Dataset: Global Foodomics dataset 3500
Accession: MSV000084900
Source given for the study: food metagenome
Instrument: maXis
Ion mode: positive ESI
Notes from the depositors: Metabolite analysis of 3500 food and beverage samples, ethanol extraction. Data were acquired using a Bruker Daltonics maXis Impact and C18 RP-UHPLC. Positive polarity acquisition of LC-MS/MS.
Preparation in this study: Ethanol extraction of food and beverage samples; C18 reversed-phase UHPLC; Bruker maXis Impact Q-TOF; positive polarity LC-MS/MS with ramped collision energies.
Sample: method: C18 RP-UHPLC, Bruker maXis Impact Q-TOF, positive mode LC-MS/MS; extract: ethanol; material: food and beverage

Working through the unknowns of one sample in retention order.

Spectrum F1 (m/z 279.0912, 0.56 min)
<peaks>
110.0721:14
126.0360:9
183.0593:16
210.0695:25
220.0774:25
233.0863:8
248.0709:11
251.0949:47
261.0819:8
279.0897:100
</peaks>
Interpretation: Mass differences fit H2O to 261.0819, CH2O2 to 233.0863. No formula scored well. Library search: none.

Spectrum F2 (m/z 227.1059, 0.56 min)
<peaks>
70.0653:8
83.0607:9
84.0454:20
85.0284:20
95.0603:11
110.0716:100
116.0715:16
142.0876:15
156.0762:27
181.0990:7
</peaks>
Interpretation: Fragments with one fitting formula: 142.0876 C7H12NO2+, 95.0603 C5H7N2+, 85.0284 C4H5O2+, 83.0607 C4H7N2+, 70.0653 C4H8N+. No formula scored well. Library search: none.

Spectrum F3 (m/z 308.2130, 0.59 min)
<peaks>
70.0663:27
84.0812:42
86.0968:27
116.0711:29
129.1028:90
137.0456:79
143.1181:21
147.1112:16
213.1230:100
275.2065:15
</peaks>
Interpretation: Fragments with one fitting formula: 86.0968 C5H12N+, 84.0812 C5H10N+, 70.0663 C4H8N+. No formula scored well. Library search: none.

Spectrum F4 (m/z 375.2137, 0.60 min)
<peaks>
143.1181:16 C7H15N2O+
149.1074:100 C9H13N2+
187.0741:10 C8H7N6+
257.1419:10
258.1722:20 C14H20N5+
303.1496:8
304.1778:26 C15H22N5O2+ (loss of C3H5NO)
312.1825:8 C17H22N5O+ (loss of CH5NO2)
329.2061:7
358.1885:15 C18H24N5O3+ (loss of NH3)
</peaks>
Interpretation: Best ion formula, uncertain: C18H27N6O3+.

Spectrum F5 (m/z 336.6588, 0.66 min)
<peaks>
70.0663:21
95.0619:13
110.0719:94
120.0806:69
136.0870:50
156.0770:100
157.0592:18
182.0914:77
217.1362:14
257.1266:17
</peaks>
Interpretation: Fragments with one fitting formula: 136.0870 C7H10N3+, 120.0806 C8H10N+, 70.0663 C4H8N+. No formula scored well. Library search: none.

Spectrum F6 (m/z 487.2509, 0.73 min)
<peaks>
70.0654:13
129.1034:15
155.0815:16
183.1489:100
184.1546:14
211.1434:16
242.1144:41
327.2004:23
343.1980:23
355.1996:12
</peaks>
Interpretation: Fragments with one fitting formula: 129.1034 C6H13N2O+, 70.0654 C4H8N+. No formula scored well. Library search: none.

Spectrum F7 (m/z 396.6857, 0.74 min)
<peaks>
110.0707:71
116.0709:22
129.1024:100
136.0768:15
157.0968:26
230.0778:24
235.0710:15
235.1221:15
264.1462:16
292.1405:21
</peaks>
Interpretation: Fragments with one fitting formula: 136.0768 C8H10NO+, 116.0709 C5H10NO2+, 110.0707 C5H8N3+. No formula scored well. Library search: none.

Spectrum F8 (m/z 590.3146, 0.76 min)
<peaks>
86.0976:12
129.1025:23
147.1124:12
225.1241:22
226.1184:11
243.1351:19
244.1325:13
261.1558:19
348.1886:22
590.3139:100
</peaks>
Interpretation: Fragments with one fitting formula: 147.1124 C6H15N2O2+, 86.0976 C5H12N+. Tentative formulas, best first: C27H48N3O9S+ 0.10. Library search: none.
